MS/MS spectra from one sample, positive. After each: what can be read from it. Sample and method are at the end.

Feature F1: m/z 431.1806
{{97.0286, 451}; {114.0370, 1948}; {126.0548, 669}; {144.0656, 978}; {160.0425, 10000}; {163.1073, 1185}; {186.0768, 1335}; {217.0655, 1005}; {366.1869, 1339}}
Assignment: Low-mass fragments fit 163.1073 C6H15N2O3+, 144.0656 C6H10NO3+, 126.0548 C6H8NO2+. Eluted at 3.0 min.

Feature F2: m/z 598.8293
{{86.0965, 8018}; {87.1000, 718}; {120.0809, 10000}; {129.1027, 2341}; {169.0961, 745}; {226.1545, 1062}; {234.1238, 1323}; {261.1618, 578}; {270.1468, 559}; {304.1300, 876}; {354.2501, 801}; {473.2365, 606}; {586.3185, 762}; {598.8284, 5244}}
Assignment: Low-mass fragments fit 129.1027 C6H13N2O+, 120.0809 C8H10N+, 86.0965 C5H12N+. Commonly read as 120.0809 (phenylalanine immonium), 86.0965 (leucine or isoleucine immonium), though other structures fit. Eluted at 8.0 min.

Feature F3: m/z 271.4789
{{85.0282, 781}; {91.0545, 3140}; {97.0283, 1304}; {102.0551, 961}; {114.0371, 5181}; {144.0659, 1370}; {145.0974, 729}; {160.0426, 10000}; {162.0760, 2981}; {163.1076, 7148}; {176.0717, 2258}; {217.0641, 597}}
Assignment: Unknown. Eluted at 3.3 min.

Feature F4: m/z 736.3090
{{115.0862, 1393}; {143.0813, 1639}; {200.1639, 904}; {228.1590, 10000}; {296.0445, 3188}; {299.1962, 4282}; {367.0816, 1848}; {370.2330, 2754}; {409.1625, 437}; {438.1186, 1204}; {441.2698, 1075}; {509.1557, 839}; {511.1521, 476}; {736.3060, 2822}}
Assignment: Low-mass fragments fit 143.0813 C6H11N2O2+, 115.0862 C5H11N2O+. Eluted at 9.2 min.

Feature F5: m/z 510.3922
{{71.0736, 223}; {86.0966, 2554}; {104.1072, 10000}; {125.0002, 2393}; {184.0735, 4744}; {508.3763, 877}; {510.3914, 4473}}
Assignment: Likely the lipid LPC O-18:0 (C26H56NO6P, [M+H]+). Eluted at 13.4 min.
Peak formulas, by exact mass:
86.0966 C5H12N+
104.1072 C5H14NO+
125.0002 C2H6O4P+
184.0735 C5H15NO4P+
510.3914 C26H57NO6P+ precursor

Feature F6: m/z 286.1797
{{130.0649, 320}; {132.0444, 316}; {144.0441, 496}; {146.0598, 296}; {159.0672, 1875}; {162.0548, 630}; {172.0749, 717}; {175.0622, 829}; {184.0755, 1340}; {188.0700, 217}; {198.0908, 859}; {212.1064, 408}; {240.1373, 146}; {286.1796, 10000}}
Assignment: Low-mass fragments fit 144.0441 C9H6NO+, 130.0649 C9H8N+. Commonly read as 130.0649 (indole methylene), though other structures fit. Eluted at 10.1 min.

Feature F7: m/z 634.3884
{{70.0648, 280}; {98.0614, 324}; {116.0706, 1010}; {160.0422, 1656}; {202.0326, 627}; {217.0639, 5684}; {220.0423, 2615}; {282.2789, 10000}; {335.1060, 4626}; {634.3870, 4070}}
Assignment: Low-mass fragments fit 116.0706 C5H10NO2+. Formula candidates: C34H56N3O6S+ (score 0.33, explains 96%). Eluted at 15.3 min.

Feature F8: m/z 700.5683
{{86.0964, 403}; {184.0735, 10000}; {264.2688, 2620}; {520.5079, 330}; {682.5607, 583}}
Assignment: Formula candidates: C38H79NNaO8+ (score 0.14, explains 100%). Eluted at 19.2 min.

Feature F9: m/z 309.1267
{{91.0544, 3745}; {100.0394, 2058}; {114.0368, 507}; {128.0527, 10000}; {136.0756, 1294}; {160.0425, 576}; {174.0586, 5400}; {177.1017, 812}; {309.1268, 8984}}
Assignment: [M+H]+ of C15H20N2O3S, probably benzylpenilloic acid, CC1(C)SC(CNC(=O)Cc2ccccc2)NC1C(=O)O. Eluted at 2.5 min.
Candidates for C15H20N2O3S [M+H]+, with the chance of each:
benzylpenilloic acid, CC1(C)SC(CNC(=O)Cc2ccccc2)NC1C(=O)O 77%
none of these 23%
Peak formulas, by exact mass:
91.0544 C7H7+ benzyl/tropylium
100.0394 C4H6NO2+
114.0368 C5H8NS+
128.0527 C6H10NS+
136.0756 C8H10NO+ (*NC(=O)Cc1ccccc1)
160.0425 C6H10NO2S+ (*C1NC(C(=O)O)C(C)(C)S1)
174.0586 C7H12NO2S+ (*CC1NC(C(=O)O)C(C)(C)S1)
177.1017 C10H13N2O+
309.1268 C15H21N2O3S+ precursor

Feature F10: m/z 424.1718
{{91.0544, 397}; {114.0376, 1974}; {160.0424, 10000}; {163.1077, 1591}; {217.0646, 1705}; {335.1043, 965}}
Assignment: Low-mass fragments fit 163.1077 C6H15N2O3+. Formula candidates: C20H30N3O3S2+ (score 0.33, explains 89%). Eluted at 3.8 min.

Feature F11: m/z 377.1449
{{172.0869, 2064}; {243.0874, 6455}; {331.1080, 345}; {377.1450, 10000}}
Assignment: [M+H]+ of C17H20N4O6; best candidate, uncertain: Riboflavin, Cc1cc2nc3c(=O)[nH]c(=O)nc-3n(CC(O)C(O)C(O)CO)c2cc1C. Eluted at 4.1 min.
Candidates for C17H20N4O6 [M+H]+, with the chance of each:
Riboflavin, Cc1cc2nc3c(=O)[nH]c(=O)nc-3n(CC(O)C(O)C(O)CO)c2cc1C 66%
Cc1ccc2c(nc3c(=O)[nH]c(=O)nc-3n2CC(O)C(O)C(O)CO)c1C 10%
Cc1ccc2nc3c(=O)[nH]c(=O)nc-3n(CC(O)C(O)C(O)CO)c2c1C 5%
none of these 19%
Peak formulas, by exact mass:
172.0869 C10H10N3+
243.0874 C12H11N4O2+
377.1450 C17H21N4O6+ precursor

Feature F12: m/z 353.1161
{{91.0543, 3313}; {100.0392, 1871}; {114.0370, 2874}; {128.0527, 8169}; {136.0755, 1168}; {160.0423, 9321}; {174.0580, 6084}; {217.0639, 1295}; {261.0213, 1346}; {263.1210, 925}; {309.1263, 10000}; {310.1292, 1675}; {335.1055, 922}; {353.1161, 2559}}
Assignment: [M+H]+ of C16H20N2O5S; best candidate, uncertain: Benzylpenicilloic acid, CC1(C)SC(C(NC(=O)Cc2ccccc2)C(=O)O)NC1C(=O)O. Eluted at 5.3 min.
Candidates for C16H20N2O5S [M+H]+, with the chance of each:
Benzylpenicilloic acid, CC1(C)SC(C(NC(=O)Cc2ccccc2)C(=O)O)NC1C(=O)O 70%
CC1(C)C(C(=O)O)N2C(=O)C(NC(=O)Cc3ccccc3)C2[SH]1O 7%
none of these 23%
Peak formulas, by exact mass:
91.0543 C7H7+
100.0392 C4H6NO2+
114.0370 C5H8NS+
128.0527 C6H10NS+
136.0755 C8H10NO+
160.0423 C6H10NO2S+
174.0580 C7H12NO2S+
217.0639 C8H13N2O3S+
261.0213 C13H9O4S+
263.1210 C14H19N2OS+
309.1263 C15H21N2O3S+
335.1055 C16H19N2O4S+
353.1161 C16H21N2O5S+ precursor

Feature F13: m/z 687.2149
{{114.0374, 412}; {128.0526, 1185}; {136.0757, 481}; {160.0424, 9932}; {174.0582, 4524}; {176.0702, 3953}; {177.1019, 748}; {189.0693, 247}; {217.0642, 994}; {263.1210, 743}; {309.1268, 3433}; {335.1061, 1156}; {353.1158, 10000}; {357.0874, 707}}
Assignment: Tentatively CC1(C)SC(C(NC(=O)Cc2ccccc2)C(=O)N2C(C(NC(=O)Cc3ccccc3)C(=O)O)SC(C)(C)C2C(=O)O)NC1C(=O)O or a related isomer (C32H38N4O9S2, [M+H]+). Eluted at 5.3 min.
Candidates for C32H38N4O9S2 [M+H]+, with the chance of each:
CC1(C)SC(C(NC(=O)Cc2ccccc2)C(=O)N2C(C(NC(=O)Cc3ccccc3)C(=O)O)SC(C)(C)C2C(=O)O)NC1C(=O)O 41%
none of these 59%
Peak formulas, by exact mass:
114.0374 C5H8NS+
128.0526 C6H10NS+
136.0757 C8H10NO+
160.0424 C6H10NO2S+
174.0582 C7H12NO2S+
176.0702 C10H10NO2+
177.1019 C10H13N2O+
263.1210 C14H19N2OS+

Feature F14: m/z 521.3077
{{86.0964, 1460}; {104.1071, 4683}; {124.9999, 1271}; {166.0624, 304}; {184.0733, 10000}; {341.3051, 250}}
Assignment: Low-mass fragments fit 104.1071 C5H14NO+, 86.0964 C5H12N+. Commonly read as 104.1071 (choline), though other structures fit. Eluted at 13.1 min.

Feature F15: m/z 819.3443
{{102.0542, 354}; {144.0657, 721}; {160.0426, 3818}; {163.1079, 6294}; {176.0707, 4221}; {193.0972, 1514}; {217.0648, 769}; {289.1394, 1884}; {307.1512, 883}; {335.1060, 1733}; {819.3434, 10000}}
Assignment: Low-mass fragments fit 163.1079 C6H15N2O3+, 144.0657 C6H10NO3+. Eluted at 3.4 min.

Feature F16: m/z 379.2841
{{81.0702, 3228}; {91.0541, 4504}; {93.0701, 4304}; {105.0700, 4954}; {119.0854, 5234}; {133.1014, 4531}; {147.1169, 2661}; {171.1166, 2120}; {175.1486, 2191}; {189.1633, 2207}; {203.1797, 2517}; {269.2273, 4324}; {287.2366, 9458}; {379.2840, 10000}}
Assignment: A weak lead: MG 20:4, C23H38O4, [M+H]+. Eluted at 13.9 min.
Peak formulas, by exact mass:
81.0702 C6H9+
91.0541 C7H7+
93.0701 C7H9+
105.0700 C8H9+
119.0854 C9H11+
133.1014 C10H13+
147.1169 C11H15+
171.1166 C13H15+
175.1486 C13H19+
189.1633 C14H21+
203.1797 C15H23+
269.2273 C20H29+
287.2366 C20H31O+
379.2840 C23H39O4+ precursor

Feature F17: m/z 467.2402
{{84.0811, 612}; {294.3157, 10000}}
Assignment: Tentative composition C26H36NaO6+. This ion alone may not settle the call. Eluted at 13.2 min.

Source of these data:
Sample origin: Mus musculus
MS platform: impact II
Study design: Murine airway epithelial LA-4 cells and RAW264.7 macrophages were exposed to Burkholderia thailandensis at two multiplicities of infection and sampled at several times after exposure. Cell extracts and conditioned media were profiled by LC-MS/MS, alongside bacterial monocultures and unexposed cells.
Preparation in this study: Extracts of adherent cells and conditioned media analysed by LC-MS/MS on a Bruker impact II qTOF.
Strain: LA-4
Material: conditioned medium
Time: 24 h post exposure
Dataset: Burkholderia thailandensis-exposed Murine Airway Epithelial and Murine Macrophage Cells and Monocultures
